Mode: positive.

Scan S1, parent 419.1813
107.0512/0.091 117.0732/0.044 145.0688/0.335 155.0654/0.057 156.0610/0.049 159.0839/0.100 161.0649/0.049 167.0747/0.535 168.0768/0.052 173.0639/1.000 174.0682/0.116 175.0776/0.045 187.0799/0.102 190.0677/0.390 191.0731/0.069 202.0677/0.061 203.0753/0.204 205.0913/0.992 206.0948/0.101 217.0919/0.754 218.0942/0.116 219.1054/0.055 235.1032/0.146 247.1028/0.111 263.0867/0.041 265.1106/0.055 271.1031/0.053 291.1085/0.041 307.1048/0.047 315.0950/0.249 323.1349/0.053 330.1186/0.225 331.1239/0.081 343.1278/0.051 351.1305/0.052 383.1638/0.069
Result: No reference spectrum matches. Candidate ion formulas, none certain: C22H28FN2O3S+ (score 0.77, explains 100%). The first would be C22H27FN2O3S as [M+H]+. Under C22H28FN2O3S+: main product ions: 383.1638 C22H24FN2OS+, 343.1278 C19H20FN2OS+, 330.1186 C18H20NO3S+, 315.0950 C17H16FN2OS+, 219.1054 C10H19O3S+, 205.0913 C9H17O3S+, 203.0753 C9H15O3S+, 187.0799 C9H15O2S+, 173.0639 C8H13O2S+, 167.0747 C6H15O3S+, 161.0649 C7H13O2S+, 159.0839 C8H15OS+, 145.0688 C7H13OS+, 117.0732 C6H13S+. tR 3.5 min.

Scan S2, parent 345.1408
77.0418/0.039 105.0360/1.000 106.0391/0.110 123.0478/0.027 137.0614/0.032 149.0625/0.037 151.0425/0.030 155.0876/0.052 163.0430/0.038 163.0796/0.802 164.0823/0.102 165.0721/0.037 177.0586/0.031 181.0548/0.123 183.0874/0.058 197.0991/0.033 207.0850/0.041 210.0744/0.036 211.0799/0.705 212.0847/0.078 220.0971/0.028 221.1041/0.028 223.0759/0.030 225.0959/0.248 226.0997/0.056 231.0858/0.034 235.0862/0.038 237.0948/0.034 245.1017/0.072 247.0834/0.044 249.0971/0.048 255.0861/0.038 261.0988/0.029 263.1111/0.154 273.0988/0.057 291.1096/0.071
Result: Composition C16H22N2NaO5+; not identified further. Another ion of the same compound would help confirm this. Some main peaks are unassigned, so the spectrum may be mixed. tR 3.1 min.

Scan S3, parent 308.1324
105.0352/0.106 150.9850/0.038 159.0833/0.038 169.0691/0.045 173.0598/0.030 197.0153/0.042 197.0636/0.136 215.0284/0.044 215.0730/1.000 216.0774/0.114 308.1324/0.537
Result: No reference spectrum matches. Candidate ion formulas, none certain: C16H22NO3S+ (score 0.80, explains 93%). The first would be C16H21NO3S as [M+H]+. Under C16H22NO3S+: fragments: 197.0636 C10H13O2S+, 169.0691 C9H13OS+. tR 2.3 min.

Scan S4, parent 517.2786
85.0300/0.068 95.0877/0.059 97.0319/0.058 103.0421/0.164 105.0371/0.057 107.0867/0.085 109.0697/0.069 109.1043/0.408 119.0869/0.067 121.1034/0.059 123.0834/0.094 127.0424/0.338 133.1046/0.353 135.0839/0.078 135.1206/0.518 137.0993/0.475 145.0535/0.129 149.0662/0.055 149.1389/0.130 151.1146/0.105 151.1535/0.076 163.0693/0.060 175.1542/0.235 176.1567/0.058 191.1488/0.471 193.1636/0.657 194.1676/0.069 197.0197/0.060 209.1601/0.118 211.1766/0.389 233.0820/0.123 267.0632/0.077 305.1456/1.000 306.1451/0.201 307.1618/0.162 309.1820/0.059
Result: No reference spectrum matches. No formula scored well. Fragments with one fitting formula: 149.1389 C5H17N4O+, 107.0867 C8H11+, 85.0300 C4H5O2+. tR 3.9 min.

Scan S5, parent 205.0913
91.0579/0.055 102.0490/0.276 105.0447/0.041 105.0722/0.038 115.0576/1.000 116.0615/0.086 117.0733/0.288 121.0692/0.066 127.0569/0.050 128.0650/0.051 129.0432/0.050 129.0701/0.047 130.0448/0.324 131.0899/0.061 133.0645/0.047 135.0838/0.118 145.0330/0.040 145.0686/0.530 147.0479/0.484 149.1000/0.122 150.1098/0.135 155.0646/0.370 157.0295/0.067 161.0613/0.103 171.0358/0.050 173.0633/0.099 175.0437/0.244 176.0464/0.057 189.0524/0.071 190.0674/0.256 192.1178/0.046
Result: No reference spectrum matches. Candidate ion formulas, none certain: C9H17O3S+ (score 0.18, explains 77%). Precursor loses C2H4O2 to 145.0686. tR 3.5 min.

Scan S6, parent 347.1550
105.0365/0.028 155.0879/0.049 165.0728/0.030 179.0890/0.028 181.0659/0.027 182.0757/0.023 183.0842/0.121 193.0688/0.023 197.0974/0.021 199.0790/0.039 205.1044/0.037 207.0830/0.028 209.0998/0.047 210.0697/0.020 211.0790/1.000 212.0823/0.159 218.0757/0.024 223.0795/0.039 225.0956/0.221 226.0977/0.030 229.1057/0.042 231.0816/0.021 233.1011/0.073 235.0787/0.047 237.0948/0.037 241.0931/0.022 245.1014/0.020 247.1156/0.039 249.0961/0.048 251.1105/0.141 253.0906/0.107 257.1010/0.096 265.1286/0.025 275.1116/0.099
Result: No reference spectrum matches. Candidate ion formulas, none certain: C17H23N4O2S+ (score 0.21, explains 100%). tR 2.8 min.

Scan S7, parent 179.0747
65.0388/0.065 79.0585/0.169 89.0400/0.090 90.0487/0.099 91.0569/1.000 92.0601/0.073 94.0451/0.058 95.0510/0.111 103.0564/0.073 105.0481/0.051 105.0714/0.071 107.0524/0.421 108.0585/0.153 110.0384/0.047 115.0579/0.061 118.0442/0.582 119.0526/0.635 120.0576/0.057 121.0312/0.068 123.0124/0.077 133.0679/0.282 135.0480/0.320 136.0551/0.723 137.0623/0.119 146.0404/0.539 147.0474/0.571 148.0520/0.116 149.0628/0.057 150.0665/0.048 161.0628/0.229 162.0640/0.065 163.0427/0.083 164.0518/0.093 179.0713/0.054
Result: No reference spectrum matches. Candidate ion formulas, none certain: C7H15O3S+ (score 0.74, explains 93%). The first would be C7H14O3S as [M+H]+. Under C7H15O3S+: fragment formulas: 163.0427 C6H11O3S+, 161.0628 C7H13O2S+, 149.0628 C6H13O2S+, 147.0474 C6H11O2S+, 137.0623 C5H13O2S+, 135.0480 C5H11O2S+, 133.0679 C6H13OS+, 123.0124 C3H7O3S+, 121.0312 C4H9O2S+, 119.0526 C5H11OS+, 115.0579 C6H11S+, 107.0524 C4H11OS+, 103.0564 C5H11S+, 95.0510 C6H7O+, 91.0569 C4H11S+, 89.0400 C7H5+, 65.0388 C5H5+. Precursor loses H2O to 161.0628, CH4O to 147.0474, CH2O2 to 133.0679, C2H4O2 to 119.0526. tR 3.4 min.

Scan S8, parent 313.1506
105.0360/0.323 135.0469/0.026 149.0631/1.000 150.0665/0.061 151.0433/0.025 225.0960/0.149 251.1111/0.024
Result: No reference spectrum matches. Candidate ion formulas, none certain: C16H25O4S+ (score 0.13, explains 97%). tR 3.2 min.

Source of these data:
Species: Homo sapiens
Mass spectrometer: maXis
Preparation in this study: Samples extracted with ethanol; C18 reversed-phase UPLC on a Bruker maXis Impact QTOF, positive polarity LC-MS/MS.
Clinical group: healthy late preterm infant
Material: oral cavity swab
Method: C18 RP-UPLC maXis Impact positive mode
